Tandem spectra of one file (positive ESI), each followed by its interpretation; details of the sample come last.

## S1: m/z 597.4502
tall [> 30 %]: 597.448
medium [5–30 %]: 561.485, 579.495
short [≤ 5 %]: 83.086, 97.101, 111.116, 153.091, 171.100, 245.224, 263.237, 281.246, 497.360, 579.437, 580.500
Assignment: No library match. Formula: undetermined. Mass differences fit H2O to 579.437. By mass alone: 153.091 C9H13O2+, 111.116 C8H15+, 97.101 C7H13+.

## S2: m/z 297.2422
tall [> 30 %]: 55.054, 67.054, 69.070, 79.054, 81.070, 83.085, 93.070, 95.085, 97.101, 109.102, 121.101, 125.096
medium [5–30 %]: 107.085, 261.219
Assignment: Assigned ions: 69.070 C5H9+, 67.054 C5H7+. Tentatively the lipid FA 18:1;O2 (C18H34O4, [M+H-H2O]+). (p = 0.54).

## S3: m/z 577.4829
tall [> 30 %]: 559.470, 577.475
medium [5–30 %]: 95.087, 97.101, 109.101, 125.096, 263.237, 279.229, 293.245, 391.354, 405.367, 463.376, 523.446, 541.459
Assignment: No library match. Tentative formulas, best first: C37H61N4O+ 0.10. Mass differences fit H2O to 559.470, 2 H2O to 541.459. By mass alone: 125.096 C8H13O+, 109.101 C8H13+, 97.101 C7H13+.

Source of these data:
Organism or sample type: Homo sapiens
Instrument: 6545 Q-TOF LC/MS
Data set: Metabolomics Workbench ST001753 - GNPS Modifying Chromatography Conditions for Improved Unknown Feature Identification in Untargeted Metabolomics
Keywords: GNPS
